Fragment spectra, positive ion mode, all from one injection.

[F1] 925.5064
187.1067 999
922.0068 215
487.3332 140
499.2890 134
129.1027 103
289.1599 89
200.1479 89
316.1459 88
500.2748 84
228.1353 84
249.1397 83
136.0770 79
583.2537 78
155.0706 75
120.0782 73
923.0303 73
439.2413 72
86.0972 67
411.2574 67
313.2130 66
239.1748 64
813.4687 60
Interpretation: By mass alone: 155.0706 C8H11O3+, 129.1027 C6H13N2O+, 86.0972 C5H12N+. Retention time: 6.0 min.

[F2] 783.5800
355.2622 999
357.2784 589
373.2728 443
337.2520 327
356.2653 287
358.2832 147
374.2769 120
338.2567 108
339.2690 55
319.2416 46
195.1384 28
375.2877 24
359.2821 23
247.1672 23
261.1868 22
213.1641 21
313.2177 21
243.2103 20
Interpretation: Tentatively CC(CCC(=O)O)C1CCC2C3C(O)CC4CC(OC(=O)CCC(C)C5CCC6C7C(O)CC8CC(O)CCC8(C)C7CC(O)C56C)CCC4(C)C3CCC12C or a related isomer (C48H78O8, [M+H]+). Confidence 0.51. Retention time: 6.1 min.
Peak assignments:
  m/z 319.2416 C24H31+
  m/z 337.2520 C24H33O+
  m/z 339.2690 C24H35O+
  m/z 355.2622 C24H35O2+
  m/z 357.2784 C24H37O2+
  m/z 373.2728 C24H37O3+
Ranked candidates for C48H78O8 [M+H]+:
  0.33 CC(CCC(=O)O)C1CCC2C3C(O)CC4CC(OC(=O)CCC(C)C5CCC6C7C(O)CC8CC(O)CCC8(C)C7CC(O)C56C)CCC4(C)C3CCC12C
  0.10 CC(CCC(=O)OC1CCC2(C)C(C1)CC(O)C1C2CC(O)C2(C)C(C(C)CCC(=O)O)CCC12)C1CCC2C3CCC4CC(O)CCC4(C)C3CC(O)C12C
  0.07 CC(CCC(=O)OC1CCC2(C)C(C1)CC(O)C1C2CC(O)C2(C)C(C(C)CCC(=O)O)CCC12)C1CCC2C3C(O)CC4CC(O)CCC4(C)C3CCC12C
  0.50 something else

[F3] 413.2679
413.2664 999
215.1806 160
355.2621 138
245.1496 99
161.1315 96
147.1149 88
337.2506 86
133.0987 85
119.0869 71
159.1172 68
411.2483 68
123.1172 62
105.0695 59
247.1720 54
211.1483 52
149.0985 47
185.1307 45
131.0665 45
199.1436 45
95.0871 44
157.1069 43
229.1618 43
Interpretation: C24H38NaO4+; most likely C24H38O4 as [M+Na]+. No structure assigned. Retention time: 6.1 min.

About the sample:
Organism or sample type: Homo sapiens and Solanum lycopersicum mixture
Instrument: maXis
Sample metadata: serum percent: 25; material: mixture of human serum (NIST SRM 1950), human fecal extracts and tomato seedling extract; extract: 70/30 methanol/water, SPE Oasis HLB
Study: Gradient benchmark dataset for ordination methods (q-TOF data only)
